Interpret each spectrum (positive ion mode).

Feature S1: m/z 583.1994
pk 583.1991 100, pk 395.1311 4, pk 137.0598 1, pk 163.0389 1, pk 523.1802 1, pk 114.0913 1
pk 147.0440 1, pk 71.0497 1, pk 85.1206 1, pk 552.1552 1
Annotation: Neutral losses: C2H4O2 to 523.1802. By mass alone: 114.0913 C6H12NO+, 71.0497 C4H7O+. No confident formula. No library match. CE 27.5.

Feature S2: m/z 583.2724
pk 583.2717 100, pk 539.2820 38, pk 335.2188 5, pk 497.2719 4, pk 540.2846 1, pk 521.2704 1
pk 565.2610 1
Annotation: Neutral losses: C3H2O3 to 497.2719. No confident formula. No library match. CE 27.5.

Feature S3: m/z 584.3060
pk 165.0910 100 C10H13O2+, pk 205.1223 96 C13H17O2+, pk 301.2159 86 C20H29O2+, pk 173.0961 49 C12H13O+, pk 85.0290 47 C4H5O2+, pk 145.1011 36 C11H13+
pk 105.0702 36 C8H9+, pk 127.0390 28 C6H7O3+, pk 231.1381 27 C15H19O2+, pk 131.0856 25 C10H11+
Annotation: Ion formula probably C29H46NO11+. (p = 0.85). CE 27.5.

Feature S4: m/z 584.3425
pk 173.0960 100 C12H13O+, pk 145.1011 72 C11H13+, pk 231.1378 66 C15H19O2+, pk 105.0702 49 C8H9+, pk 117.0701 47 C9H9+, pk 143.0856 45 C11H11+
pk 91.0547 37 C7H7+, pk 131.0855 35 C10H11+, pk 129.0700 30 C10H9+, pk 185.1324 28 C14H17+
Annotation: Ion formula probably C30H50NO10+. (p = 0.83). CE 27.5.

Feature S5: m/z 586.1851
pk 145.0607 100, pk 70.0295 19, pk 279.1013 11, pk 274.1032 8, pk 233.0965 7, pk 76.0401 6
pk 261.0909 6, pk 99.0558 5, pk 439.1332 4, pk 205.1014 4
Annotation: By mass alone: 145.0607 C5H9N2O3+, 99.0558 C4H7N2O+. Tentative formulas, best first: C28H32N3O9S+, score 0.31. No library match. CE 27.5.

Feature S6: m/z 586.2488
pk 209.0807 100 C11H13O4+, pk 235.0963 41 C13H15O4+, pk 167.0702 36 C9H11O3+, pk 149.0596 35 C9H9O2+, pk 217.0859 23 C13H13O3+, pk 121.0650 21 C8H9O+
pk 106.0416 21 C7H6O+•, pk 177.0545 19 C10H9O3+, pk 189.0909 18 C12H13O2+, pk 181.0860 17 C10H13O3+
Annotation: Tentatively COc1cc(C=CCO)ccc1OC(CO)C(OC1OC(CO)C(O)C(O)C1O)c1cc(OC)c(O)c(OC)c1 or a related isomer (C27H36O13, [M+NH4]+). (p = 0.51). CE 27.5.
Candidates for C27H36O13 [M+NH4]+, with the chance of each: 0.19 COc1cc(C=CCO)ccc1OC(CO)C(OC1OC(CO)C(O)C(O)C1O)c1cc(OC)c(O)c(OC)c1 | 0.04 Guaiacylglycerol beta-sinapyl ether 7-O-glucoside, COc1cc(C(OC2OC(CO)C(O)C(O)C2O)C(CO)Oc2c(OC)cc(C=CCO)cc2OC)ccc1O | 0.04 Citrusin B, COc1cc(C(O)C(CO)Oc2c(OC)cc(C=CCO)cc2OC)ccc1OC1OC(CO)C(O)C(O)C1O | 0.73 not listed

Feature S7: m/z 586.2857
pk 145.1011 100 C11H13+, pk 173.0961 90 C12H13O+, pk 105.0702 67 C8H9+, pk 231.1377 50 C15H19O2+, pk 91.0548 50 C7H7+, pk 143.0855 48 C11H11+
pk 117.0701 45 C9H9+, pk 131.0856 43 C10H11+, pk 191.1065 37 C12H15O2+, pk 185.1325 35 C14H17+
Annotation: Likely formula C28H40O12 ([M+NH4]+, ion C28H44NO12+). (p = 0.81). CE 27.5.

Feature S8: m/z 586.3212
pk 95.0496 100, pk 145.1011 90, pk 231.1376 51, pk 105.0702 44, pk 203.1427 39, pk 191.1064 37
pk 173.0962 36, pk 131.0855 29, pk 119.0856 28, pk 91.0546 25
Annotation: Tentative formulas, best first: C29H48NO11+, score 0.70. The first would be C29H44O11 as [M+NH4]+. Under C29H48NO11+: main product ions: 231.1376 C15H19O2+, 203.1427 C14H19O+, 191.1064 C12H15O2+, 173.0962 C12H13O+, 145.1011 C11H13+, 131.0855 C10H11+, 119.0856 C9H11+, 105.0702 C8H9+, 95.0496 C6H7O+, 91.0546 C7H7+. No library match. CE 27.5.
